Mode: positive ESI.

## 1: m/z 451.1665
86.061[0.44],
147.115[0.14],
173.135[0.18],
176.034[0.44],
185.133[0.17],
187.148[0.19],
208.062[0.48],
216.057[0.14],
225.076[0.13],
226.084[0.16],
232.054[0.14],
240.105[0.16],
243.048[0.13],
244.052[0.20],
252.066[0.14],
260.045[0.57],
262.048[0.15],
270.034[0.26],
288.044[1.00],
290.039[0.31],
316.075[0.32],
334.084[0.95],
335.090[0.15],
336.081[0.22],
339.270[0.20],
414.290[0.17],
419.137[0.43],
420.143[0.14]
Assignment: Ion C22H28ClN2O6+, likely [M+H]+ of C22H27ClN2O6; structure open. tR 5.0 min.
Assigned peaks: m/z 419.137 C21H24ClN2O5+ | m/z 335.090 C17H18ClNO4+• | m/z 334.084 C17H17ClNO4+ | m/z 316.075 C17H15ClNO3+ | m/z 260.045 C11H13ClO5+• | m/z 252.066 C12H13ClN2O2+• | m/z 244.052 C14H11ClNO+ | m/z 226.084 C8H17ClNO4+ | m/z 225.076 C11H13O5+ | m/z 216.057 C13H11ClN+ | m/z 208.062 C13H8N2O+• | m/z 187.148 C14H19+ | m/z 185.133 C14H17+ | m/z 176.034 C9H6NO3+ | m/z 86.061 C4H8NO+
Structure candidates for C22H27ClN2O6 [M+H]+, most likely first: 0.52 N-acetylamlodipine, CCOC(=O)C1=C(COCCNC(C)=O)NC(C)=C(C(=O)OC)C1c1ccccc1Cl | 0.48 something else

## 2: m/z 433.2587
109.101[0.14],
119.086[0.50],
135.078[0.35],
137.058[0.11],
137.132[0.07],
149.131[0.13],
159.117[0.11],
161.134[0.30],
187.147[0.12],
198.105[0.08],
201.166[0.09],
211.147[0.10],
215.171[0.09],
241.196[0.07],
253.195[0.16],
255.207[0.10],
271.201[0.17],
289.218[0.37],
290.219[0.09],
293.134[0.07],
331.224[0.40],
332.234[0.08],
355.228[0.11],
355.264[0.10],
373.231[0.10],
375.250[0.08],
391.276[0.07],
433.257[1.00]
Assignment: Ion formula probably C23H38NaO6+. tR 5.7 min.
Assigned peaks: m/z 433.257 C23H38NaO6+ (precursor) | m/z 375.250 C21H36NaO4+ | m/z 355.228 C23H31O3+ | m/z 332.234 C21H32O3+• | m/z 331.224 C19H32NaO3+ | m/z 289.218 C19H29O2+ | m/z 241.196 C18H25+ | m/z 198.105 C14H14O+• | m/z 159.117 C12H15+ | m/z 137.132 C10H17+ | m/z 137.058 C6H10NaO2+ | m/z 135.078 C7H12NaO+ | m/z 119.086 C9H11+ | m/z 109.101 C8H13+

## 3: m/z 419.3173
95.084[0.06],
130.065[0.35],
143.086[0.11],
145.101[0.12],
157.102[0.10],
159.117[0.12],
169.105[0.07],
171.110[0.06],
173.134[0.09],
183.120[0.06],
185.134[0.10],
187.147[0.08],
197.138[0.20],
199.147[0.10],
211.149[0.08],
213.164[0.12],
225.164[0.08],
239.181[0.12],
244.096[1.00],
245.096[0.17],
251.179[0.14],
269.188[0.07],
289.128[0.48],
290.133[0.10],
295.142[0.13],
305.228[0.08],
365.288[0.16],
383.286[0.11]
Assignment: Ion formula probably C26H43O4+. A better scan would help confirm this. Much of the strong signal is not assigned to this ion. tR 4.0 min.

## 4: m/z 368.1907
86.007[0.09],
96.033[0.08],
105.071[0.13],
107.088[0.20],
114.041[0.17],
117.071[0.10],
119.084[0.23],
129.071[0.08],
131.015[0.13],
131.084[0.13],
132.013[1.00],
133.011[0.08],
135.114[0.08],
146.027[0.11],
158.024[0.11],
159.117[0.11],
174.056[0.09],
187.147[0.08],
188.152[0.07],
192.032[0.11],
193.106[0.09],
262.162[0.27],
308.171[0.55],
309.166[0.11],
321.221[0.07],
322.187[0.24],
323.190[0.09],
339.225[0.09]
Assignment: Ion formula probably C19H30NO4S+. A better scan would help confirm this. tR 4.1 min.

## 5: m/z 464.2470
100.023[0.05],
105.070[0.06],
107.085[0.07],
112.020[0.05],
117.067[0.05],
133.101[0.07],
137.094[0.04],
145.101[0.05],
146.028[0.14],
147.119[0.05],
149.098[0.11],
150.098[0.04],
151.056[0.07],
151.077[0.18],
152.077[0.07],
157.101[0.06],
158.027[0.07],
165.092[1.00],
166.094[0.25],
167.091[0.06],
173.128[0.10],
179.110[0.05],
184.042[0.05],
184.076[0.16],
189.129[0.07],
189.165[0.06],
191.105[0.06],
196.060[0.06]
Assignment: Small ions: 157.101 C12H13+, 145.101 C11H13+, 133.101 C10H13+, 107.085 C8H11+, 105.070 C8H9+. tR 5.8 min.

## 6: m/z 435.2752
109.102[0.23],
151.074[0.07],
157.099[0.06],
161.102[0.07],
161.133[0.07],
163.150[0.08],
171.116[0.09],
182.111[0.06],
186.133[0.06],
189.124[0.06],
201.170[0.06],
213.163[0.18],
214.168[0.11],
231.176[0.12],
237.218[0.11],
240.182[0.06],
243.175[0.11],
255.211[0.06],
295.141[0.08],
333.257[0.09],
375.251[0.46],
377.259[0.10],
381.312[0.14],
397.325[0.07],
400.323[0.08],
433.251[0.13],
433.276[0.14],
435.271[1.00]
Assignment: Mass differences fit C2H4O2 to 375.251, C6H12O6 to 255.211. Small ions: 171.116 C13H15+, 161.133 C12H17+, 109.102 C8H13+. tR 6.0 min.

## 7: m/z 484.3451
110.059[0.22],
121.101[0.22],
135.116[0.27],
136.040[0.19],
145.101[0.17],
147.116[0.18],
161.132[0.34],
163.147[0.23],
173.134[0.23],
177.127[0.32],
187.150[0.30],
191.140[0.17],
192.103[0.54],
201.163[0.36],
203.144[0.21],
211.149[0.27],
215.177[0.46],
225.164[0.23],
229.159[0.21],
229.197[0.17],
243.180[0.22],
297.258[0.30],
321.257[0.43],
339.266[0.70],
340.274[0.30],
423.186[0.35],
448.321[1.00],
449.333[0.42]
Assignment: Mass differences fit 2 H2O to 448.321. Small ions: 173.134 C13H17+, 161.132 C12H17+, 145.101 C11H13+, 135.116 C10H15+, 121.101 C9H13+. tR 6.2 min.

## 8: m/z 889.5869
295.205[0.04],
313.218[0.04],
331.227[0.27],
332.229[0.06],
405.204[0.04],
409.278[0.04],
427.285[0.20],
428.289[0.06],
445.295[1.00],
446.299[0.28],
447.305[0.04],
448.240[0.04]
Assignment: Ion formula probably C54H81O10+. tR 5.8 min.
Assigned peaks: m/z 445.295 C27H41O5+ | m/z 427.285 C27H39O4+ | m/z 331.227 C21H31O3+

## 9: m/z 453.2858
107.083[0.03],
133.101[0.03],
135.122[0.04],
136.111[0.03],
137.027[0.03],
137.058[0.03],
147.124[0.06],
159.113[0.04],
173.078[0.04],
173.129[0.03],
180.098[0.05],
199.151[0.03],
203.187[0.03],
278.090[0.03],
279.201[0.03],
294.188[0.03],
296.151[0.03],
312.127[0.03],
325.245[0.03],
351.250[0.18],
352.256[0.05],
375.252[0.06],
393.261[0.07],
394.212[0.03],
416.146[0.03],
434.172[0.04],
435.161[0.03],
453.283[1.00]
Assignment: Mass differences fit C2H4O2 to 393.261. Small ions: 159.113 C7H15N2O2+, 147.124 C5H15N4O+, 133.101 C10H13+. tR 4.1 min.

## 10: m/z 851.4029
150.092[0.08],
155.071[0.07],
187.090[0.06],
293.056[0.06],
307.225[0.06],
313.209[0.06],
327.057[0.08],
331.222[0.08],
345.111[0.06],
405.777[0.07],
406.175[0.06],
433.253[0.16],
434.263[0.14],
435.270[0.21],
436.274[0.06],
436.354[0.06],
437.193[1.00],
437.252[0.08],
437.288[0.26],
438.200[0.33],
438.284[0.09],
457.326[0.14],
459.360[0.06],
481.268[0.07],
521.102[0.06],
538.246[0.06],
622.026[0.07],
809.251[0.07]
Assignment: Ion formula probably C48H60NaO12+. This ion alone may not settle the call. tR 5.7 min.
Assigned peaks: m/z 437.193 C24H30NaO6+ | m/z 434.263 C23H39NaO6+• | m/z 433.253 C32H33O+ | m/z 327.057 C10H15O12+ | m/z 307.225 C17H32NaO3+ | m/z 293.056 C19H10NaO2+ | m/z 155.071 C8H11O3+

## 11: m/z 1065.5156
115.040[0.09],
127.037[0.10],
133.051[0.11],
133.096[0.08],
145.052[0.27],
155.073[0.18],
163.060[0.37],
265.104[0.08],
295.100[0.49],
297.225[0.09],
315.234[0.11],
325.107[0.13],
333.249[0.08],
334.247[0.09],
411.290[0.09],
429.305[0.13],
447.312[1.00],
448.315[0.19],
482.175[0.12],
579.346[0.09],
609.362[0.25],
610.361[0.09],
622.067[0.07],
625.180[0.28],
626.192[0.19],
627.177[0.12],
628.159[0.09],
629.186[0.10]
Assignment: Tentatively CC1CCC2(OC1)OC1CC3C4CC(O)C5CC(OC6OC(CO)C(OC7OC(CO)C(O)C(OC8OCC(O)C(O)C8O)C7OC7OC(CO)C(O)C(O)C7O)C(O)C6O)CCC5(C)C4CC(=O)C3(C)C1C2C or a related isomer (C50H80O24, [M+H]+). Likely class: Steroids and steroid derivatives. tR 4.3 min.
Assigned peaks: m/z 627.177 C24H35O19+ | m/z 625.180 C21H37O21+ | m/z 609.362 C33H53O10+ | m/z 482.175 C30H26O6+• | m/z 447.312 C27H43O5+ | m/z 411.290 C27H39O3+ | m/z 325.107 C19H17O5+ | m/z 163.060 C6H11O5+
Structure candidates for C50H80O24 [M+H]+, most likely first: 0.10 CC1CCC2(OC1)OC1CC3C4CCC5CC(OC6OC(CO)C(OC7OC(CO)C(O)C(OC8OCC(O)C(O)C8O)C7OC7OC(CO)C(O)C(O)C7O)C(O)C6O)C(O)CC5(C)C4CC(=O)C3(C)C1C2C | 0.04 CC1CCC2(OC1)OC1CC3C4CC(O)C5CC(OC6OC(CO)C(OC7OC(CO)C(OC8OCC(O)C(O)C8O)C(O)C7OC7OC(CO)C(O)C(O)C7O)C(O)C6O)CCC5(C)C4CC(=O)C3(C)C1C2C | 0.03 CC1CCC2(OC1)OC1CC3C4CC(O)C5CC(OC6OC(CO)C(OC7OC(CO)C(O)C(OC8OCC(O)C(O)C8O)C7OC7OC(CO)C(O)C(O)C7O)C(O)C6O)CCC5(C)C4CC(=O)C3(C)C1C2C | 0.83 something else

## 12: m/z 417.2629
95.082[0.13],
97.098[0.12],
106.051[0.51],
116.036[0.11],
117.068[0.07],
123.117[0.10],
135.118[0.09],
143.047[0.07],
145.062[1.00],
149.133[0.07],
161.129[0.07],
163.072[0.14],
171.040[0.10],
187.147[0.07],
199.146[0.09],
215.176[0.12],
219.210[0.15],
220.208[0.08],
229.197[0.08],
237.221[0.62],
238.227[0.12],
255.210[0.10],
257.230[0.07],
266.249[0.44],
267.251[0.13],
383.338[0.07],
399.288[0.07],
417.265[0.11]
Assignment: Ion formula probably C23H38NaO5+. This ion alone may not settle the call. tR 6.6 min.
Assigned peaks: m/z 417.265 C23H38NaO5+ (precursor) | m/z 237.221 C16H29O+ | m/z 219.210 C16H27+ | m/z 163.072 C8H12NaO2+ | m/z 149.133 C11H17+ | m/z 145.062 C8H10NaO+ | m/z 143.047 C8H8NaO+ | m/z 123.117 C9H15+

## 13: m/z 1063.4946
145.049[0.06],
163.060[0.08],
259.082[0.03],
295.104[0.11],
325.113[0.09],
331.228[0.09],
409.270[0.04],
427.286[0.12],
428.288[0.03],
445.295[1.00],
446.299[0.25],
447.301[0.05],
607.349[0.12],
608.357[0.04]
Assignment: Ion C50H79O24+, likely [M+H]+ of C50H78O24; structure open. Likely class: Steroids and steroid derivatives. tR 4.1 min.
Assigned peaks: m/z 607.349 C33H51O10+ | m/z 445.295 C27H41O5+ | m/z 427.286 C27H39O4+ | m/z 331.228 C21H31O3+ | m/z 325.113 C12H21O10+ | m/z 295.104 C11H19O9+ | m/z 163.060 C6H11O5+ | m/z 145.049 C6H9O4+
Structure candidates for C50H78O24 [M+H]+, most likely first: 0.30 CC1CCC2(OC1)OC1CC3C4CCC5CC(OC6OC(CO)C(OC7OC(CO)C(O)C(OC8OCC(O)C(O)C8O)C7OC7OC(CO)C(O)C(O)C7O)C(O)C6O)C(O)CC5(C)C4=CC(=O)C3(C)C1C2C | 0.70 something else

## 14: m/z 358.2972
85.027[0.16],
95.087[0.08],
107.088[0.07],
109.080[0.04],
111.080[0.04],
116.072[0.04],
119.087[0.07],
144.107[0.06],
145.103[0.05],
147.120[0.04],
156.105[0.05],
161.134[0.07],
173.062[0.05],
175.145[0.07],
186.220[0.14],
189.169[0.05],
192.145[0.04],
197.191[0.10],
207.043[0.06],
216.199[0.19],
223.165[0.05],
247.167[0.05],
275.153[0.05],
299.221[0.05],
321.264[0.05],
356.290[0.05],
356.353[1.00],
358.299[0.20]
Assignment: Ion formula probably C20H40NO4+. Much of the strong signal is not assigned to this ion. tR 5.8 min.

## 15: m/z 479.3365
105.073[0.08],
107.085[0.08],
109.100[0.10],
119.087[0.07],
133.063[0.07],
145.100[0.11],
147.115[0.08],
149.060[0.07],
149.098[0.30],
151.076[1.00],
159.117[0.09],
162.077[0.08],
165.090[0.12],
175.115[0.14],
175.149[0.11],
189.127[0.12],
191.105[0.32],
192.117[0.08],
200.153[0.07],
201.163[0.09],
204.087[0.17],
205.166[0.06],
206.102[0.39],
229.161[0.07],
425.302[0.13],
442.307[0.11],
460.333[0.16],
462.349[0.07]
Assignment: Mass differences fit 3 H2O to 425.302. Small ions: 159.117 C12H15+, 107.085 C8H11+. tR 5.2 min.

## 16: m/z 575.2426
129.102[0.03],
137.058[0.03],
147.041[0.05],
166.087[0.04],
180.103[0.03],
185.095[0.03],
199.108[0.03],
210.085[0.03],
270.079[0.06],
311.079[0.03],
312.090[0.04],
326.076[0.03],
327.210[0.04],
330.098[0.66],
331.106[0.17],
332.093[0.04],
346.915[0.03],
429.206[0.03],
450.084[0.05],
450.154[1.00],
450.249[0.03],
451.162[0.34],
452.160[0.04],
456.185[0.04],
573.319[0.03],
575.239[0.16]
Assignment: Candidate ion formulas, none certain: C32H35N2O8+, score 0.13. tR 4.7 min.

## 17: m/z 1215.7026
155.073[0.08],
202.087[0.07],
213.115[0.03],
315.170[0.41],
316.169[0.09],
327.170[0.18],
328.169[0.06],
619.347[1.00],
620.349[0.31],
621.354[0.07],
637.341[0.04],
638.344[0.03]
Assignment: Ion formula probably C66H96N8NaO12+. Much of the strong signal is not assigned to this ion. tR 5.0 min.

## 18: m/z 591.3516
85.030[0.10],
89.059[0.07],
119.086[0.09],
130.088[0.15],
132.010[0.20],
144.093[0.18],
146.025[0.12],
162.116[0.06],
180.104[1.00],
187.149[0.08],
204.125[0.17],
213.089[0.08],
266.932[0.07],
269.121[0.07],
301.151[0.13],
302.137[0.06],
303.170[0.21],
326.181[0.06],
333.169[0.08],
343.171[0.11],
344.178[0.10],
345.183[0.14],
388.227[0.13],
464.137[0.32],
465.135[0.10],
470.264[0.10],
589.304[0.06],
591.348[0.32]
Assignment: Small ions: 119.086 C9H11+. tR 4.9 min.

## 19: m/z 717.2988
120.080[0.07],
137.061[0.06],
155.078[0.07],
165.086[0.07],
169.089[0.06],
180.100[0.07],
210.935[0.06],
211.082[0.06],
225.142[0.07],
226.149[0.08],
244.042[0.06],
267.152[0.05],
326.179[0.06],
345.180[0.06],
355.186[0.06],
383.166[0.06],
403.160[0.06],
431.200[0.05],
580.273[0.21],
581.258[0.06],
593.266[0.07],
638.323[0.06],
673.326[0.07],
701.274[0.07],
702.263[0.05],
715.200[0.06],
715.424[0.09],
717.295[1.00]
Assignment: Small ions: 137.061 C8H9O2+, 120.080 C8H10N+. Commonly read as 120.080 (phenylalanine immonium), though other structures fit. tR 4.2 min.

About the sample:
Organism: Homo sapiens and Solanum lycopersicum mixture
MS platform: maXis
Run details: material: mixture of human serum (NIST SRM 1950), human fecal extracts and tomato seedling extract; extract: 70/30 methanol/water, SPE Oasis HLB; serum percent: 0
Study: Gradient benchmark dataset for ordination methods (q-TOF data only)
